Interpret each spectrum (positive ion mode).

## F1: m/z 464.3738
149.0233 (I=100) C8H5O3+
85.1017 (I=39) C6H13+
308.1280 (I=29)
308.1638 (I=16)
77.0379 (I=13) C6H5+
308.0784 (I=12)
308.1928 (I=11)
77.0420 (I=11)
77.0276 (I=9)
77.0216 (I=9)
77.0456 (I=7)
382.6720 (I=7)
127.1475 (I=7) C9H19+
388.6595 (I=6)
82.8665 (I=6)
77.0334 (I=6)
156.0325 (I=5)
108.8582 (I=5)
Annotation: C28H50NO4+; most likely C28H46O4 as [M+NH4]+. No structure assigned. Estimated probability 0.71. Eluted at 0.5 min.
Possible structures for C28H46O4 [M+NH4]+ (probability): 0.29 Didecyl phthalate, CCCCCCCCCCOC(=O)c1ccccc1C(=O)OCCCCCCCCCC | 0.71 none of these

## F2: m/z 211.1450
211.1444 (I=100) C11H19N2O2+ (precursor)
86.0969 (I=24) C5H12N+
183.1491 (I=12) C10H19N2O+ (loss of CO)
193.1222 (I=12)
98.0604 (I=6) C5H8NO+
138.1280 (I=6) C9H16N+ (loss of C2H3NO2)
114.0916 (I=4) C6H12NO+ (loss of C5H7NO)
155.1541 (I=3) C9H19N2+ (loss of C2O2)
151.0753 (I=3) C9H11O2+ (loss of C2H8N2)
80.9485 (I=3)
154.0743 (I=2)
194.1176 (I=2) C11H16NO2+ (loss of NH3)
95.0863 (I=1) C7H11+
165.1276 (I=1)
77.0338 (I=1)
127.0863 (I=1)
175.1475 (I=1)
77.0378 (I=1)
77.0225 (I=1)
Annotation: Tentatively Cyclo(proline-leucine), CC(C)CC1NC(=O)C2CCCN2C1=O or a related isomer (C11H18N2O2, [M+H]+). Class: Carboxylic acids and derivatives. Estimated probability 0.63. Eluted at 1.6 min.
Possible structures for C11H18N2O2 [M+H]+ (probability): 0.22 Cyclo(proline-leucine), CC(C)CC1NC(=O)C2CCCN2C1=O | 0.06 CCCCC1NC(=O)C2CCCN2C1=O | 0.72 none of these

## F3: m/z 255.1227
237.1121 (I=100) C13H17O4+ (loss of H2O)
179.0702 (I=63) C10H11O3+ (loss of C3H8O2)
213.9225 (I=54)
141.0546 (I=32) C7H9O3+
153.0546 (I=28) C8H9O3+
195.1017 (I=27) C11H15O3+ (loss of C2H4O2)
97.0652 (I=22) C6H9O+
115.0757 (I=18) C6H11O2+
231.9331 (I=14)
125.0235 (I=12) C6H5O3+
236.9381 (I=12)
255.1229 (I=9) C13H19O5+ (precursor)
151.0751 (I=9) C9H11O2+
183.9123 (I=9)
93.0704 (I=9) C7H9+
169.9331 (I=6)
143.0339 (I=6) C6H7O4+
201.9225 (I=6)
90.9771 (I=5)
153.0914 (I=5) C9H13O2+
77.0254 (I=5)
77.0293 (I=4)
Annotation: C13H19O5+; most likely C13H18O5 as [M+H]+. No structure assigned. Estimated probability 0.70. Eluted at 3.7 min.

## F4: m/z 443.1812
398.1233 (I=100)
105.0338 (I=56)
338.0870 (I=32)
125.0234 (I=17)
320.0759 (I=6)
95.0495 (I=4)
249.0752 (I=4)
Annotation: Losses from the precursor: C2H7N to 398.1233. Low-mass fragments fit 125.0234 C6H5O3+. Eluted at 3.9 min.

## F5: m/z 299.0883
180.0477 (I=100) C9H10NOS+
118.0324 (I=22) C4H8NOS+
105.0338 (I=20) C7H5O+
139.0729 (I=7)
299.0882 (I=6) C13H19N2O2S2+ (precursor)
116.1072 (I=4)
134.0602 (I=3)
184.8891 (I=3)
Annotation: Tentatively CCOC(=O)c1c(NC(=S)NC)sc2c1CCCC2 or a related isomer (C13H18N2O2S2, [M+H]+). Estimated probability 0.50. Eluted at 4.4 min.
Possible structures for C13H18N2O2S2 [M+H]+ (probability): 0.34 CCOC(=O)c1c(NC(=S)NC)sc2c1CCCC2 | 0.66 none of these

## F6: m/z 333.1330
105.0338 (I=100) C7H5O+
157.0647 (I=54) C11H9O+
195.0652 (I=47) C10H11O4+
297.1113 (I=18)
163.0388 (I=16) C9H7O3+
125.0234 (I=12) C6H5O3+
177.0541 (I=11) C10H9O3+
315.1211 (I=10)
213.0753 (I=8) C10H13O5+
175.0753 (I=8) C11H11O2+
169.0494 (I=8) C8H9O4+
98.9844 (I=7)
308.1484 (I=7)
141.0547 (I=6) C7H9O3+
95.0497 (I=5) C6H7O+
77.0344 (I=5)
308.1133 (I=5)
193.0864 (I=5) C11H13O3+
77.0382 (I=5) C6H5+
167.0703 (I=4)
77.0298 (I=4)
169.0858 (I=4)
Annotation: C18H21O6+; most likely C18H20O6 as [M+H]+. No structure assigned. Estimated probability 0.71. Eluted at 4.5 min.

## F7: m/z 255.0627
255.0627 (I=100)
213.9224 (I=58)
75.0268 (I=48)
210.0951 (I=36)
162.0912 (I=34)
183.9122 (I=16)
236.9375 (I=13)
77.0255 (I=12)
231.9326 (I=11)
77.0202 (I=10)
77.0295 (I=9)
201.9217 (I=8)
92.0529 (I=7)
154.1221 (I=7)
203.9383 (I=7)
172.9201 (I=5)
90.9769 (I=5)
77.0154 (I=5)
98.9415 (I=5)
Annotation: Composition C13H12NaO4+; not identified further. Another ion of the same compound would help confirm this. Much of the strong signal is not assigned to this ion. Eluted at 4.7 min.

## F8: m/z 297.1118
297.1121 (I=100) C18H17O4+ (precursor)
253.0859 (I=64) C16H13O3+ (loss of C2H4O)
232.9281 (I=26)
90.9772 (I=24)
250.9387 (I=15)
279.1012 (I=8) C18H15O3+ (loss of H2O)
204.9331 (I=5)
157.0649 (I=4) C11H9O+
84.9601 (I=3)
222.9440 (I=3)
214.9175 (I=3)
158.9275 (I=3)
186.9232 (I=2)
176.9384 (I=2)
255.9052 (I=2)
77.0303 (I=2)
Annotation: Best ion formula, uncertain: C18H17O4+. Estimated probability 0.65. Eluted at 4.9 min.

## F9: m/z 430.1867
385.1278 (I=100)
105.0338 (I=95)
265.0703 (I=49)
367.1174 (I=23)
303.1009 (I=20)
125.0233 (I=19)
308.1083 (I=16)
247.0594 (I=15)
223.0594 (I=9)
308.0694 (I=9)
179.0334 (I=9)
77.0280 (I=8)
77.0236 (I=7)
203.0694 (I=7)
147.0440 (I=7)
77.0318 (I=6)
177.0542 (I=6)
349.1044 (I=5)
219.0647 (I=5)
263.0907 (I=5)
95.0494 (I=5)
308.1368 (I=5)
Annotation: Low-mass fragments fit 125.0233 C6H5O3+, 77.0236 C2H5O3+. Eluted at 5.1 min.

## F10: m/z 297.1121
157.0648 (I=100) C11H9O+
232.9280 (I=11)
105.0338 (I=11) C7H5O+
90.9771 (I=10)
250.9385 (I=6)
297.1116 (I=3) C18H17O4+ (precursor)
Annotation: C18H17O4+; most likely C18H16O4 as [M+H]+. No structure assigned. Estimated probability 0.87. Eluted at 5.3 min.

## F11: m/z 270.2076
87.0446 (I=100) C4H7O2+
161.0959 (I=29)
240.1783 (I=24)
225.1494 (I=22) C13H21O3+ (loss of C2H7N)
175.1129 (I=22) C12H15O+ (loss of C3H13NO2)
106.0870 (I=15) C4H12NO2+
88.0762 (I=14) C4H10NO+
130.0870 (I=13) C6H12NO2+
189.1284 (I=10) C13H17O+ (loss of C2H11NO2)
80.9486 (I=9)
147.0807 (I=8) C10H11O+
197.1554 (I=7)
133.1026 (I=7)
105.0696 (I=6) C8H9+
136.9345 (I=6)
78.0425 (I=5)
82.9677 (I=5)
Annotation: Best ion formula, uncertain: C15H28NO3+. A better scan would help confirm this. Estimated probability 0.85. Eluted at 5.4 min.
Possible structures for C15H27NO3 [M+H]+ (probability): 0.11 CC(=O)NCCCCC=CCCCCCCC(=O)O (in silico) | 0.89 none of these

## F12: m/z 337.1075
105.0338 (I=100) C7H5O+
113.1076 (I=26)
319.0968 (I=13) C20H15O4+ (loss of H2O)
287.0712 (I=9) C19H11O3+ (loss of CH6O2)
337.1070 (I=9) C20H17O5+ (precursor)
211.0752 (I=7) C14H11O2+
261.0912 (I=6) C18H13O2+ (loss of C2H4O3)
95.0495 (I=5) C6H7O+
233.0964 (I=5) C17H13O+
113.0714 (I=4)
96.0812 (I=4)
323.1874 (I=4)
Annotation: Best ion formula, uncertain: C20H17O5+. Estimated probability 0.88. Eluted at 5.5 min.
Possible structures for C20H16O5 [M+H]+ (probability): 0.11 O=C1C=CC2OC(c3ccccc3)C(OC(=O)c3ccccc3)C2O1 | 0.89 none of these

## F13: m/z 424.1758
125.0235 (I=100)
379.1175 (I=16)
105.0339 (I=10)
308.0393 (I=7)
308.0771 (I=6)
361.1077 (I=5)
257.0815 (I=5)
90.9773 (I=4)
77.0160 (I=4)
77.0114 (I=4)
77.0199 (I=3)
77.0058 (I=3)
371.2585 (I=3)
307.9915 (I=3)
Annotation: Losses from the precursor: C2H7N to 379.1175. Candidate ion formulas, none certain: C24H26NO6+ (55% of fragment height). If right, neutral C24H25NO6, [M+H]+. Under C24H26NO6+: main product ions: 379.1175 C22H19O6+, 361.1077 C22H17O5+, 257.0815 C15H13O4+, 125.0235 C6H5O3+, 105.0339 C7H5O+. Eluted at 5.9 min.

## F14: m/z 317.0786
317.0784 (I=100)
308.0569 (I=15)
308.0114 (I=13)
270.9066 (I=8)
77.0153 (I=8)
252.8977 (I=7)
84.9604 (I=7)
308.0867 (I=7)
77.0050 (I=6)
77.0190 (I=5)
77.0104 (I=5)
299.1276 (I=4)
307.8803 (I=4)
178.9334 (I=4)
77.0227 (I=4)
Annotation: Composition C18H14NaO4+; not identified further. Another ion of the same compound would help confirm this. Eluted at 5.9 min.

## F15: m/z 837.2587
837.2581 (I=100) C40H46NaO18+ (precursor)
365.1217 (I=18) C16H22NaO8+
308.0636 (I=11)
308.0175 (I=9) C13H8O9+•
77.0170 (I=6)
308.0957 (I=6)
347.1118 (I=5)
77.0123 (I=4)
601.1950 (I=4)
77.0208 (I=4)
129.0523 (I=4) C4H10NaO3+
77.0057 (I=3)
583.1749 (I=3)
278.0554 (I=3) C15H11NaO4+•
77.0244 (I=3) C2H5O3+
488.9807 (I=3) C16H9O18+
301.0859 (I=3) C20H13O3+
334.9608 (I=3)
345.0261 (I=3)
463.5089 (I=3)
171.2109 (I=2) C12H27+
Annotation: C40H46NaO18+; most likely C40H46O18 as [M+Na]+. No structure assigned. Another ion of the same compound would help confirm this. Estimated probability 0.78. Eluted at 6.0 min.

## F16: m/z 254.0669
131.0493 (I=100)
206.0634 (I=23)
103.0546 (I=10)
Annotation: Losses from the precursor: CH4S to 206.0634. Candidate ion formulas, none certain: C12H16NOS2+ (88% of fragment height). If right, neutral C12H15NOS2, [M+H]+. Under C12H16NOS2+: assigned ions: 206.0634 C11H12NOS+, 131.0493 C9H7O+, 103.0546 C8H7+. Eluted at 6.1 min.

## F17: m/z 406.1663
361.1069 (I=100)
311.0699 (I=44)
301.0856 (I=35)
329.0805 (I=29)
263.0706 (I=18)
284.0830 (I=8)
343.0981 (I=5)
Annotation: Candidate ion formulas, none certain: C24H24NO5+ (80% of fragment height). Eluted at 6.2 min.

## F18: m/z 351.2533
351.2529 (I=100) C21H35O4+ (precursor)
333.2419 (I=50) C21H33O3+ (loss of H2O)
141.0546 (I=50) C7H9O3+
310.2357 (I=25)
153.0546 (I=24) C8H9O3+
125.0235 (I=23) C6H5O3+
81.0705 (I=19) C6H9+
95.0859 (I=16) C7H11+
277.1801 (I=15) C17H25O3+ (loss of C4H10O)
251.1649 (I=15) C15H23O3+
237.1488 (I=14) C14H21O3+
265.1800 (I=10) C16H25O3+ (loss of C5H10O)
195.1017 (I=9) C11H15O3+
83.0862 (I=9) C6H11+
223.1334 (I=9) C13H19O3+
263.1632 (I=9)
147.1167 (I=8) C11H15+
123.1169 (I=7) C9H15+
97.1016 (I=7) C7H13+
109.1018 (I=7) C8H13+
93.0703 (I=6) C7H9+
181.0867 (I=6) C10H13O3+
Annotation: C21H35O4+; most likely C21H34O4 as [M+H]+. No structure assigned. Estimated probability 0.84. Eluted at 6.3 min.

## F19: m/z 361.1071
289.0495 (I=100)
361.1068 (I=71) C22H17O5+ (precursor)
263.0704 (I=52) C17H11O3+ (loss of C5H6O2)
235.0753 (I=39) C16H11O2+
329.0808 (I=8) C21H13O4+ (loss of CH4O)
285.0898 (I=6)
308.0585 (I=4)
311.0690 (I=4)
99.0444 (I=4) C5H7O2+
263.0442 (I=4)
317.1199 (I=4)
308.0281 (I=3)
307.0604 (I=3)
77.0120 (I=3)
Annotation: Composition C22H17O5+; not identified further. A better scan would help confirm this. Estimated probability 0.97. Eluted at 6.4 min.

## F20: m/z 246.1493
111.0444 (I=100) C6H7O2+
94.0656 (I=32) C6H8N+
246.1497 (I=27) C15H20NO2+ (precursor)
204.1017 (I=23) C12H14NO2+ (loss of C3H6)
146.0601 (I=22) C9H8NO+
186.0911 (I=21) C12H12NO+ (loss of C3H8O)
158.0964 (I=9) C11H12N+ (loss of C4H8O2)
205.0976 (I=4)
120.0810 (I=3)
Annotation: C15H20NO2+; most likely C15H19NO2 as [M+H]+. No structure assigned. Estimated probability 0.82. Eluted at 6.4 min.

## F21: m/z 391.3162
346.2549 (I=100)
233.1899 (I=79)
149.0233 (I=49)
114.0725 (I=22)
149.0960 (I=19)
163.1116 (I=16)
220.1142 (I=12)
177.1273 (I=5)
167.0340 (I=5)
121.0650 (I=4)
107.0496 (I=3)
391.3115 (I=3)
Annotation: Low-mass fragments fit 163.1116 C11H15O+, 149.0960 C10H13O+. Eluted at 6.4 min.

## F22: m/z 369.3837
324.3260 (I=100) C21H42NO+ (loss of C2H7N)
369.3846 (I=68) C23H49N2O+ (precursor)
351.2520 (I=6)
333.2429 (I=4)
Annotation: [M+H]+ of C23H48N2O; probably Stearamidopropyl dimethylamine, CCCCCCCCCCCCCCCCCC(=O)NCCCN(C)C or a near isomer. Estimated probability 0.80. Eluted at 6.4 min.
Possible structures for C23H48N2O [M+H]+ (probability): 0.80 Stearamidopropyl dimethylamine, CCCCCCCCCCCCCCCCCC(=O)NCCCN(C)C | 0.20 none of these

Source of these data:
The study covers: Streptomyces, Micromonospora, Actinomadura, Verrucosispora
Acquired on: Q Exactive
This injection: material: bacterial culture crude extract; time: 7 days; method: Q Exactive, C18, positive mode; strain: PTE-050; medium: medium A1; extract: ethyl acetate
Data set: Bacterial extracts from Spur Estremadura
